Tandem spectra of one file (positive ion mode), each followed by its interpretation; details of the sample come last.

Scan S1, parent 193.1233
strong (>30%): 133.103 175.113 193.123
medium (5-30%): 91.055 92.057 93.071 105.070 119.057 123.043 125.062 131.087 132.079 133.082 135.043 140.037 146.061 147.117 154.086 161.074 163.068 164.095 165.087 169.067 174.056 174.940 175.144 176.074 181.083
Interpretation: Composition C12H17O2+; not identified further. A better scan would help confirm this. Elutes at 161 s.

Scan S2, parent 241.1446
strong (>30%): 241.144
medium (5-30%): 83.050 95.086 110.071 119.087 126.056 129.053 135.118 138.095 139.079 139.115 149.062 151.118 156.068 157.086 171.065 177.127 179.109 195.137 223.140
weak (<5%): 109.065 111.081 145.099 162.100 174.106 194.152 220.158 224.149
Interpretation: Precursor loses C6H10O4 to 95.086. Fragments with one fitting formula: 157.086 C8H13O3+, 135.118 C10H15+, 110.071 C5H8N3+, 95.086 C7H11+, 83.050 C5H7O+. Elutes at 181 s.

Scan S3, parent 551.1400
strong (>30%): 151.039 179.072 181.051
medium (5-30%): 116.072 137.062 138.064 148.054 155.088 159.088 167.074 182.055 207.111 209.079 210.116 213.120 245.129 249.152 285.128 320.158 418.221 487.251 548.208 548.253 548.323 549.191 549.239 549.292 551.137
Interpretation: Composition C25H27O14+; not identified further. A better scan would help confirm this. Elutes at 172 s.

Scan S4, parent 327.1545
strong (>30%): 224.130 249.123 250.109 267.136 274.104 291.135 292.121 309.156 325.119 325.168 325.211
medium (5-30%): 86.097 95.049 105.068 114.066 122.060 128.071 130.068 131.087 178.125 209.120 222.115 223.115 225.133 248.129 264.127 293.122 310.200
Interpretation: Tentative composition C15H23N2O6+. A better scan would help confirm this. Elutes at 167 s.

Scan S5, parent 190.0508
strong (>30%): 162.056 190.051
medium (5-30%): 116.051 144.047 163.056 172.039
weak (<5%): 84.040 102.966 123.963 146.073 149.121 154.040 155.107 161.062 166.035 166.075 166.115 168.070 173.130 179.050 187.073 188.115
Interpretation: Ion C10H8NO3+, likely [M+H]+ of C10H7NO3; structure open. A better scan would help confirm this. Elutes at 182 s.
Fragment ions: 116.051 C8H6N+ (loss of C2H2O3) | 162.056 C9H8NO2+ (loss of CO) | 172.039 C10H6NO2+ (loss of H2O) | 190.051 precursor
Ranked candidates for C10H7NO3 [M+H]+: Kynurenic acid, O=C(O)c1cc(=O)c2ccccc2[nH]1 0.28 | 8-hydroxy-2-quinolinecarboxylic acid, O=C(O)c1ccc2cccc(O)c2n1 0.08 | not listed 0.64

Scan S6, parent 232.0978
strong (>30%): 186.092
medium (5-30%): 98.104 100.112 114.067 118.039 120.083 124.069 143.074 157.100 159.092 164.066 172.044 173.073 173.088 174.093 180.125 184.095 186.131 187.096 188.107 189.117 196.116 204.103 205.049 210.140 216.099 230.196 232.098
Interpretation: Composition C13H14NO3+; not identified further. A better scan would help confirm this. Elutes at 168 s.
Fragment ions: 143.074 C10H9N+• | 174.093 C11H12NO+ (loss of C2H2O2) | 186.092 C12H12NO+ (loss of CH2O2) | 188.107 C12H14NO+ (loss of CO2) | 204.103 C12H14NO2+ (loss of CO) | 232.098 precursor
Ranked candidates for C13H13NO3 [M+H]+: (4,6-Dimethyl-2-oxo-2H-quinolin-1-yl)-acetic acid, Cc1ccc2c(c1)c(C)cc(=O)n2CC(=O)O 0.11 | C=C1C(=O)OC2CCCn3c(C=O)ccc3C12 0.04 | not listed 0.85

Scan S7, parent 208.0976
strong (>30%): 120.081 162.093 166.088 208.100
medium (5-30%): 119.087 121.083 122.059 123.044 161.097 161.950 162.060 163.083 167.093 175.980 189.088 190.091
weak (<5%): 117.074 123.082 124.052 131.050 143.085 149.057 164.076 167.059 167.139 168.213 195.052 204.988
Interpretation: Composition C11H14NO3+; not identified further. A better scan would help confirm this. Elutes at 159 s.

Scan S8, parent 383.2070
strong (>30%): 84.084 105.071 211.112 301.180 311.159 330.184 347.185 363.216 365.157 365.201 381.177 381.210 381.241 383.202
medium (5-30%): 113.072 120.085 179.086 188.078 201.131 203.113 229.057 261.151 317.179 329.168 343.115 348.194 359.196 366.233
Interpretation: Precursor loses 2 H2O to 347.185. Fragments with one fitting formula: 113.072 C5H9N2O+, 105.071 C8H9+. Elutes at 180 s.

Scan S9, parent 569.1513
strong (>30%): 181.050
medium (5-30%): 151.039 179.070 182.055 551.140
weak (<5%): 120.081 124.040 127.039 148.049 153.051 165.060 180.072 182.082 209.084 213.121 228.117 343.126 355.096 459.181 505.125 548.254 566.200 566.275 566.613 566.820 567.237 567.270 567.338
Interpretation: Ion C25H29O15+, likely [M+H]+ of C25H28O15; structure open. Elutes at 176 s.
Fragment ions: 151.039 C8H7O3+ | 179.070 C10H11O3+ | 181.050 C9H9O4+ | 551.140 C25H27O14+ (loss of H2O)
Ranked candidates for C25H28O15 [M+H]+: Tarenninoside A, COc1cc(C(=O)OCC2OC(OC3OC=C(C(=O)O)C4CC=C(C(=O)O)C34)C(O)C(O)C2O)cc(OC)c1O 0.10 | not listed 0.90

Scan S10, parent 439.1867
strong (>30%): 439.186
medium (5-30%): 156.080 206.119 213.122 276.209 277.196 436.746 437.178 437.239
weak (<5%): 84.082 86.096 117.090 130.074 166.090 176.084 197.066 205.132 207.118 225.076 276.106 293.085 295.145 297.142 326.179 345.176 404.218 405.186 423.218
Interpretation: Tentative composition C24H27N2O6+. A better scan would help confirm this. Elutes at 158 s.

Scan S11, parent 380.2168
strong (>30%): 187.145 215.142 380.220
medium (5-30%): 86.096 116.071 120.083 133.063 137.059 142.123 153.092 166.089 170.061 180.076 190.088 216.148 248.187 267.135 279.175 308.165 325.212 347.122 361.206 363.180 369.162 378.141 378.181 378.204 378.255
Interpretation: Ion C19H30N3O5+, likely [M+H]+ of C19H29N3O5; structure open. A better scan would help confirm this. Elutes at 166 s.
Fragment ions: 86.096 C5H12N+ | 116.071 C5H10NO2+ | 142.123 C8H16NO+ | 170.061 C11H8NO+ | 180.076 C8H10N3O2+ | 187.145 C9H19N2O2+ (loss of C10H11NO3) | 215.142 C13H17N3+• | 248.187 C12H26NO4+ (loss of C7H4N2O) | 267.135 C13H19N2O4+ (loss of C6H11NO) | 325.212 C17H29N2O4+ (loss of C2HNO) | 380.220 precursor
Ranked candidates for C19H29N3O5 [M+H]+: Thr-Ile-Phe, CCC(C)C(NC(=O)C(N)C(C)O)C(=O)NC(Cc1ccccc1)C(=O)O 0.11 | Thr-Leu-Phe, CC(C)CC(NC(=O)C(N)C(C)O)C(=O)NC(Cc1ccccc1)C(=O)O 0.06 | Leu-Thr-Phe, CC(C)CC(N)C(=O)NC(C(=O)NC(Cc1ccccc1)C(=O)O)C(C)O 0.04 | not listed 0.79

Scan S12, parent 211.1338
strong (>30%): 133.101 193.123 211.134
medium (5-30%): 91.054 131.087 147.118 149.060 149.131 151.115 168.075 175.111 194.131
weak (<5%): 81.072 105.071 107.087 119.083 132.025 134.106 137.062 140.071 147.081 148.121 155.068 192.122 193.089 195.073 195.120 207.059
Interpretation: Ion C12H19O3+, likely [M+H]+ of C12H18O3; structure open. Elutes at 159 s.
Fragment ions: 91.054 C7H7+ (loss of C5H12O3) | 133.101 C10H13+ (loss of C2H6O3) | 147.081 C10H11O+ (loss of C2H8O2) | 149.060 C9H9O2+ (loss of C3H10O) | 175.111 C12H15O+ (loss of 2 H2O) | 193.123 C12H17O2+ (loss of H2O) | 211.134 precursor
Ranked candidates for C12H18O3 [M+H]+: Jasmonic acid, CCC=CCC1C(=O)CCC1CC(=O)O 0.25 | Botryosphaerinone, CCC=CCC1CC(=O)CC1CC(=O)O 0.04 | not listed 0.71

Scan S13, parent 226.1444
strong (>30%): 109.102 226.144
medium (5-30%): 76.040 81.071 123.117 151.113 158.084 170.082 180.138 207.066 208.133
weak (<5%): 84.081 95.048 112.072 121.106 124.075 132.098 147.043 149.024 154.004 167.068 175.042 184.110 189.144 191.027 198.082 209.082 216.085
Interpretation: Composition C12H20NO3+; not identified further. Likely class: Carboxylic acids and derivatives. A better scan would help confirm this. Elutes at 167 s.
Fragment ions: 76.040 C2H6NO2+ (loss of C10H14O) | 81.071 C6H9+ (loss of C6H11NO3) | 84.081 C5H10N+ (loss of C7H10O3) | 109.102 C8H13+ (loss of C4H7NO3) | 123.117 C9H15+ (loss of C3H5NO3) | 124.075 C7H10NO+ (loss of C5H10O2) | 170.082 C8H12NO3+ (loss of C4H8) | 180.138 C11H18NO+ (loss of CH2O2) | 208.133 C12H18NO2+ (loss of H2O) | 226.144 precursor

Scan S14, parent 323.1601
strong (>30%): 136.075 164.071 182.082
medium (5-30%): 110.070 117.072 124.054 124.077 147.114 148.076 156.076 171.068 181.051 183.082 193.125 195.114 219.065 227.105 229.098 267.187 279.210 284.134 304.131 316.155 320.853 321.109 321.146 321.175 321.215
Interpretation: Tentative composition C16H23N2O5+. Elutes at 166 s.

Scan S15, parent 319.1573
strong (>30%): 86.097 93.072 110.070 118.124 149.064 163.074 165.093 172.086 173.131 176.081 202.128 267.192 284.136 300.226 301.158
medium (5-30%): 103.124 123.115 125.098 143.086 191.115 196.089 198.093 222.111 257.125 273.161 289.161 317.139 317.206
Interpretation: Fragments with one fitting formula: 143.086 C11H11+, 103.124 C5H15N2+, 86.097 C5H12N+. Elutes at 180 s.

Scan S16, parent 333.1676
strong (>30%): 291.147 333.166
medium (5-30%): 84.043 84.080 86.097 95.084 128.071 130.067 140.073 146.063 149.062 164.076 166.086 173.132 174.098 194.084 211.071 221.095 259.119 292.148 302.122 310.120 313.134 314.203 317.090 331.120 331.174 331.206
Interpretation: Fragments with one fitting formula: 86.097 C5H12N+, 84.080 C5H10N+. Elutes at 162 s.

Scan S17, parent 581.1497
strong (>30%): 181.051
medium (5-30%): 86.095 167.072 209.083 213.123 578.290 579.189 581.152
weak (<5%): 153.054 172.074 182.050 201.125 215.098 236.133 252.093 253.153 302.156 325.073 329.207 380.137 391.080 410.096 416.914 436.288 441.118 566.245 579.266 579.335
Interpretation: Tentative composition C26H29O15+. Elutes at 170 s.
Fragment ions: 181.051 C9H9O4+ | 581.152 precursor

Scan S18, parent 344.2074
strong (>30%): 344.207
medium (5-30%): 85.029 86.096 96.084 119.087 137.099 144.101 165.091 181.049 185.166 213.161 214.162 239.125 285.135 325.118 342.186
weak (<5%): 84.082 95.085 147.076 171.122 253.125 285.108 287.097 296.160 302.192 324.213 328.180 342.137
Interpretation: Precursor loses C3H9N to 285.135. Fragments with one fitting formula: 95.085 C7H11+, 86.096 C5H12N+, 85.029 C4H5O2+. Elutes at 169 s.

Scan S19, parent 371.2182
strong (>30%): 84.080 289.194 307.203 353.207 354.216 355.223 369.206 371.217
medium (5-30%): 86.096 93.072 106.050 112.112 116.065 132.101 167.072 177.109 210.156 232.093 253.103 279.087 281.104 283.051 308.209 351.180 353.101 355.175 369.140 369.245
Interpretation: Precursor loses H2O to 353.207, CH2O2 + H2O to 307.203. Fragments with one fitting formula: 112.112 C7H14N+, 106.050 C3H8NO3+, 86.096 C5H12N+, 84.080 C5H10N+. Elutes at 163 s.

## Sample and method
Organism: Mus musculus
Acquired on: maXis
Preparation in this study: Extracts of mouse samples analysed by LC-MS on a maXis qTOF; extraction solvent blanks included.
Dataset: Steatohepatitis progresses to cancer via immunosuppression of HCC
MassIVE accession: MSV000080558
